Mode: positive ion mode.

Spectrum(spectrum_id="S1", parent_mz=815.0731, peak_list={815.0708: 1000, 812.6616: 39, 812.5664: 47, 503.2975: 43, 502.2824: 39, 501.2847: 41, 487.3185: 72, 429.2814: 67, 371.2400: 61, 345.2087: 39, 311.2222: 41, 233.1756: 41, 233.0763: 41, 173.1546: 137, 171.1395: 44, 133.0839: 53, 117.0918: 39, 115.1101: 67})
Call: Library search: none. No formula scored well. Fragments with one fitting formula: 173.1546 C10H21O2+, 117.0918 C6H13O2+. It comes off at 9.6 min.

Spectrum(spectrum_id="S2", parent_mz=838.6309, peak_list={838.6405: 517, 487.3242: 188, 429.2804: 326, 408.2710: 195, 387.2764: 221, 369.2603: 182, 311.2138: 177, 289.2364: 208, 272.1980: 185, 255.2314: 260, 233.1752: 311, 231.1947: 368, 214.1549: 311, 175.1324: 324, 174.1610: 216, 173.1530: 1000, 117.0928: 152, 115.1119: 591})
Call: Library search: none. No formula scored well. Fragments with one fitting formula: 174.1610 C8H20N3O+. It comes off at 9.8 min.

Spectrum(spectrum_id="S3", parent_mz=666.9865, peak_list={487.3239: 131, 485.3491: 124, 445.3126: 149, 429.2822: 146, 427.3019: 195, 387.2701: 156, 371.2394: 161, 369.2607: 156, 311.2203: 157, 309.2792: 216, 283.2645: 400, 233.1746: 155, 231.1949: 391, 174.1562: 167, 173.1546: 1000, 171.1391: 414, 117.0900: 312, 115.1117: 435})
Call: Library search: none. No formula scored well. Fragments with one fitting formula: 173.1546 C10H21O2+, 171.1391 C10H19O2+. It comes off at 8.8 min.

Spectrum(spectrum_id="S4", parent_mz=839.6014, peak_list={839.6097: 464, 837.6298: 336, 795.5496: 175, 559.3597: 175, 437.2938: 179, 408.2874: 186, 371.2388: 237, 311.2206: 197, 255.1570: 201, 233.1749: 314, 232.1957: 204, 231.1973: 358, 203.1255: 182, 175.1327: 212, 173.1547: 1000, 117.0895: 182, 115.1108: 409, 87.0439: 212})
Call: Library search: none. No formula scored well. Fragments with one fitting formula: 173.1547 C10H21O2+, 87.0439 C4H7O2+. It comes off at 9.7 min.

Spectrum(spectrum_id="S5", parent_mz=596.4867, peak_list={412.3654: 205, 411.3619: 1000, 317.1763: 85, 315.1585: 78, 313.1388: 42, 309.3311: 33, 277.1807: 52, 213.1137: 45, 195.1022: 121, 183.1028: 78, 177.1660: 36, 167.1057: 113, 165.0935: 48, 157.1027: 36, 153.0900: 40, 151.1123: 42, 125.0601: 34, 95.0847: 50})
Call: Tentative composition C35H66NO6+. A better scan would help confirm this. Some main peaks are unassigned, so the spectrum may be mixed. It comes off at 9.1 min.

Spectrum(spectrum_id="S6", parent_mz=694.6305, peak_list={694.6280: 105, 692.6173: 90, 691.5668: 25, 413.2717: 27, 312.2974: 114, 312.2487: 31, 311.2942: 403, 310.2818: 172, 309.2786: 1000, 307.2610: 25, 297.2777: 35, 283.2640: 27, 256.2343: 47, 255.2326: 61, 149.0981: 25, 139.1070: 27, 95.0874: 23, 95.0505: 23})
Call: Tentative composition C43H84NO5+. Estimated probability 0.59. It comes off at 9.8 min.
Peak assignments: 694.6280: C43H84NO5+ precursor | 311.2942: C20H39O2+ | 309.2786: C20H37O2+ | 255.2326: C16H31O2+
Structure candidates for C43H84NO5 [M]+, most likely first: CCCCCCCCC=CCCCCCCCC(=O)OCC[N+](C)(CCO)CCOC(=O)CCCCCCCCCCCCCCCCC (48%) | something else (52%)

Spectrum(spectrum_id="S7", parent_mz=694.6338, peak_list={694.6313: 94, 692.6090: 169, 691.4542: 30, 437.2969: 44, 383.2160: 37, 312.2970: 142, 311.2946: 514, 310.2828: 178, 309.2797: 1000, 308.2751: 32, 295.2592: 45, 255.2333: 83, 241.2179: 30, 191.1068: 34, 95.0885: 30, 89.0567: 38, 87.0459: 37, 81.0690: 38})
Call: Tentative composition C43H84NO5+. Estimated probability 0.59. It comes off at 9.9 min.
Peak assignments: 694.6313: C43H84NO5+ precursor | 311.2946: C20H39O2+ | 309.2797: C20H37O2+ | 255.2333: C16H31O2+
Structure candidates for C43H84NO5 [M]+, most likely first: CCCCCCCCC=CCCCCCCCC(=O)OCC[N+](C)(CCO)CCOC(=O)CCCCCCCCCCCCCCCCC (48%) | something else (52%)

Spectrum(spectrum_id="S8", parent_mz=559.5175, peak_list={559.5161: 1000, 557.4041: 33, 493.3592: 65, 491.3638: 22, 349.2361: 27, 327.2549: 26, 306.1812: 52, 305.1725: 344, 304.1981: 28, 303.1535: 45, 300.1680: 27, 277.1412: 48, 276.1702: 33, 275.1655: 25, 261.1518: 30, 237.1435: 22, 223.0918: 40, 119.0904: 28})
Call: Tentative composition C34H68N2NaO2+. Another ion of the same compound would help confirm this. It comes off at 8.7 min.

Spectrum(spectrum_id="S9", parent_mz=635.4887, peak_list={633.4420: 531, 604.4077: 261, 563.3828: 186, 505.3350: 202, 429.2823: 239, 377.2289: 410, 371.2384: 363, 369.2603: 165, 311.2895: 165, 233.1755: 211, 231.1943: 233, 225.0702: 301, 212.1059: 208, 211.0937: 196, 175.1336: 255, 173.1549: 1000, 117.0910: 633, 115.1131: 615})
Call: Tentative composition C38H67O7+. A better scan would help confirm this. It comes off at 8.6 min.

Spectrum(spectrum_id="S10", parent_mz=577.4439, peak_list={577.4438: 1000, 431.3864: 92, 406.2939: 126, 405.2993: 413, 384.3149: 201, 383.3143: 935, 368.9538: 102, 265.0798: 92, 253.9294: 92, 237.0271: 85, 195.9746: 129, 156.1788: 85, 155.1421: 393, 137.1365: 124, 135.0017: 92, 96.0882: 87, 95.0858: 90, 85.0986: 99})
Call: Tentative composition C33H62NaO6+. It comes off at 9.9 min.
Peak assignments: 577.4438: C33H62NaO6+ precursor | 431.3864: C27H52NaO2+ | 405.2993: C23H42NaO4+ | 155.1421: C10H19O+ | 95.0858: C7H11+

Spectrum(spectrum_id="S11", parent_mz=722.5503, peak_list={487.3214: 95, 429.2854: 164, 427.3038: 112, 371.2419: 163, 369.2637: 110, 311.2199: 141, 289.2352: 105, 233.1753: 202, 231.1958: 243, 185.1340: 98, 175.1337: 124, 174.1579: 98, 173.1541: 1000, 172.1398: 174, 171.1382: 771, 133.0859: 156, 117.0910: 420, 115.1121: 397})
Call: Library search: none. No formula scored well. Fragments with one fitting formula: 173.1541 C10H21O2+, 115.1121 C7H15O+. It comes off at 9.2 min.

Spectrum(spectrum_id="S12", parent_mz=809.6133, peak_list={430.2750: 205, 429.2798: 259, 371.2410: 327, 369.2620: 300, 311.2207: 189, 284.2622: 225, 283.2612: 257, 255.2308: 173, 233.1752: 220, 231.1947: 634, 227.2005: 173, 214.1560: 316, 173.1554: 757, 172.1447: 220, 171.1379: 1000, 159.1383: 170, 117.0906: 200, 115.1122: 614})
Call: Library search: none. No formula scored well. Fragments with one fitting formula: 159.1383 C9H19O2+, 115.1122 C7H15O+. It comes off at 9.6 min.

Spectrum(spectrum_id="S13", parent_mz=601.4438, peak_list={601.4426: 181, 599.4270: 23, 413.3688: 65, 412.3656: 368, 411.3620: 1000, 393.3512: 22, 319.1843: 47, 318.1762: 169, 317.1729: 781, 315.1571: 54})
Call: Tentative composition C37H61O6+. A better scan would help confirm this. Estimated probability 0.59. It comes off at 9.1 min.
Peak assignments: 601.4426: C37H61O6+ precursor | 411.3620: C29H47O+ | 317.1729: C19H25O4+

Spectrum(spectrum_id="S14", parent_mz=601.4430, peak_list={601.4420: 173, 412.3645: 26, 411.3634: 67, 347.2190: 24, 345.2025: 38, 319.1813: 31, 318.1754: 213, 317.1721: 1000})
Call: Tentative composition C37H61O6+. A better scan would help confirm this. It comes off at 9.0 min.

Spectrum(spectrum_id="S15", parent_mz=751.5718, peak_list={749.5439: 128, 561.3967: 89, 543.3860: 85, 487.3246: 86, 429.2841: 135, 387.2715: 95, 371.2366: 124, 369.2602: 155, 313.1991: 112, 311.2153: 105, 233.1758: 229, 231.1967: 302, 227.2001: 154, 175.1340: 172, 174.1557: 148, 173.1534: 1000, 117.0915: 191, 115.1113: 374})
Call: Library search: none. No formula scored well. Fragments with one fitting formula: 117.0915 C6H13O2+. It comes off at 9.3 min.

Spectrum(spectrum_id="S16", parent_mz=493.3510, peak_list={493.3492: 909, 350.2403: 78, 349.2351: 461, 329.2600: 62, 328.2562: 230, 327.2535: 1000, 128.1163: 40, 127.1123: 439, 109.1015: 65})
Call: Tentative composition C27H50NaO6+. It comes off at 8.8 min.
Peak assignments: 493.3492: C27H50NaO6+ precursor | 349.2351: C19H34NaO4+ | 327.2535: C19H35O4+ | 127.1123: C8H15O+ | 109.1015: C8H13+

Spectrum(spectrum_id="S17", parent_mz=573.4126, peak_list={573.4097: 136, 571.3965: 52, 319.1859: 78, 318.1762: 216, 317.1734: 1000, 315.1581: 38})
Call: Likely formula C33H58O6 ([M+Na]+, ion C33H58NaO6+). Estimated probability 0.90. It comes off at 8.6 min.
Peak assignments: 573.4097: C33H58NaO6+ precursor | 317.1734: C17H26NaO4+

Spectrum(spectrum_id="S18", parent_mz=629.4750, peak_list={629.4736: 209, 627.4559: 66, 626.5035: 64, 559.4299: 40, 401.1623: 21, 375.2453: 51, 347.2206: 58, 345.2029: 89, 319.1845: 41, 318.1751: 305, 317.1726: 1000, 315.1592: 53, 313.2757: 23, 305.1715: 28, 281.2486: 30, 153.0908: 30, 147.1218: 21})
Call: Tentative composition C37H66NaO6+. Another ion of the same compound would help confirm this. Estimated probability 0.70. It comes off at 9.4 min.
Peak assignments: 629.4736: C37H66NaO6+ precursor | 559.4299: C33H60NaO5+ loss of C4H6O | 345.2029: C19H30NaO4+ | 317.1726: C17H26NaO4+

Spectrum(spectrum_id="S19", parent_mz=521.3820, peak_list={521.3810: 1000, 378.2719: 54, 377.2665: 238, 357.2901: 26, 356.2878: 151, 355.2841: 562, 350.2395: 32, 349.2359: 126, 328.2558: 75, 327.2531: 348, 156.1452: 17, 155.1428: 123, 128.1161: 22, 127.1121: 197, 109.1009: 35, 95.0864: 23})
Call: Tentative composition C29H54NaO6+. It comes off at 9.1 min.
Peak assignments: 521.3810: C29H54NaO6+ precursor | 377.2665: C21H38NaO4+ | 349.2359: C19H34NaO4+ | 327.2531: C19H35O4+ | 155.1428: C10H19O+ | 127.1121: C8H15O+ | 109.1009: C8H13+ | 95.0864: C7H11+

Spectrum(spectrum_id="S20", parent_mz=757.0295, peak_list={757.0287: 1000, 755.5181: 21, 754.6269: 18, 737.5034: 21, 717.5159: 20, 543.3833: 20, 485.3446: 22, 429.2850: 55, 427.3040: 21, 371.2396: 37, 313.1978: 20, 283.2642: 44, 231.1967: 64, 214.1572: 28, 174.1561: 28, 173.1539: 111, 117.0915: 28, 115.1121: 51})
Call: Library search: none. No formula scored well. Fragments with one fitting formula: 117.0915 C6H13O2+, 115.1121 C7H15O+. It comes off at 9.3 min.

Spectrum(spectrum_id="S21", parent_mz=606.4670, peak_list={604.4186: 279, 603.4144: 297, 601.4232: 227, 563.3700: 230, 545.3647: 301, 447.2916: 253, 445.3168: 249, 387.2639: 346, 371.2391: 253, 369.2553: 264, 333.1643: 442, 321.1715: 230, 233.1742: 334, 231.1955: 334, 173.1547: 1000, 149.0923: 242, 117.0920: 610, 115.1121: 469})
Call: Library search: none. No formula scored well. Fragments with one fitting formula: 173.1547 C10H21O2+, 117.0920 C6H13O2+, 115.1121 C7H15O+. It comes off at 8.5 min.

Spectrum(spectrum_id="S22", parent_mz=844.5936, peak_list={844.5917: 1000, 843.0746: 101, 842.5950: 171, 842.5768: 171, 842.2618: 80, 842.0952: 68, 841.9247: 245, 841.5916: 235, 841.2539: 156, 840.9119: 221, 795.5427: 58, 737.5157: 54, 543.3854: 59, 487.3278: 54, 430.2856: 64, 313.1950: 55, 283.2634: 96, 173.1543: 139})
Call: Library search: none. No formula scored well. Fragments with one fitting formula: 173.1543 C10H21O2+. It comes off at 9.9 min.

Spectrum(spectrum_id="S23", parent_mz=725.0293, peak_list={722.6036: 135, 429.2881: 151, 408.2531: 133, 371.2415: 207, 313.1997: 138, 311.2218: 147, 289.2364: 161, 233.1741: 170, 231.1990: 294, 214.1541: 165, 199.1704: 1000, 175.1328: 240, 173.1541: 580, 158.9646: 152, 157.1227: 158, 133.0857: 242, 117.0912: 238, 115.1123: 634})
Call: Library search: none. No formula scored well. Fragments with one fitting formula: 173.1541 C10H21O2+, 157.1227 C9H17O2+, 115.1123 C7H15O+. It comes off at 9.1 min.

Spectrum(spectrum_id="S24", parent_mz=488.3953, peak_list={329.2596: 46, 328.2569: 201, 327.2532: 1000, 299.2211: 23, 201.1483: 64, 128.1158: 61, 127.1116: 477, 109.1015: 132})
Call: Tentative composition C27H54NO6+. It comes off at 8.8 min.
Peak assignments: 327.2532: C19H35O4+ | 201.1483: C11H21O3+ | 127.1116: C8H15O+ | 109.1015: C8H13+

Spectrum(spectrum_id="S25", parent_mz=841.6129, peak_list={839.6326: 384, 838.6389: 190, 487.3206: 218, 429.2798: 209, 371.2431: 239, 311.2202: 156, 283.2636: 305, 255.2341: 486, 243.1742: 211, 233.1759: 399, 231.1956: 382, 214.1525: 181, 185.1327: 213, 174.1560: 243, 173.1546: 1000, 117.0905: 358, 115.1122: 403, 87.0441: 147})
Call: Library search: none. No formula scored well. Fragments with one fitting formula: 173.1546 C10H21O2+, 115.1122 C7H15O+, 87.0441 C4H7O2+. It comes off at 9.9 min.

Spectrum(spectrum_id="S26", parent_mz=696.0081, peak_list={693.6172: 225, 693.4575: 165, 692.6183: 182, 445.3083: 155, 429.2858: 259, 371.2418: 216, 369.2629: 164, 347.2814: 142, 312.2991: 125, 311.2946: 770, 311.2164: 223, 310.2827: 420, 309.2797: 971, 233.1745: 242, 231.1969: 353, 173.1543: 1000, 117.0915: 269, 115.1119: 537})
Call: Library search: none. No formula scored well. Fragments with one fitting formula: 173.1543 C10H21O2+, 117.0915 C6H13O2+. It comes off at 8.9 min.

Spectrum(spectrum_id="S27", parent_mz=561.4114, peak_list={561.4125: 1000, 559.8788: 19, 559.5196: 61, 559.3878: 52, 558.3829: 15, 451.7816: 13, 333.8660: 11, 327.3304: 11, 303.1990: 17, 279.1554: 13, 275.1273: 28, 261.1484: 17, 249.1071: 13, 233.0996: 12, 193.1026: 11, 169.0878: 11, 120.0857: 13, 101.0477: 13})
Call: Tentative composition C32H58NaO6+. Another ion of the same compound would help confirm this. It comes off at 8.9 min.

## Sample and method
Organism or sample type: Homo sapiens
Instrument: maXis
This injection: side: Right; treatment: immunosuppressant therapy after organ transplant; clinical group: transplant recipients, chronic illness; method: reverse phase C18, ESI positive, maXis Impact HD; extract: methanol 100%; time: lab visit; material: face skin swab
Data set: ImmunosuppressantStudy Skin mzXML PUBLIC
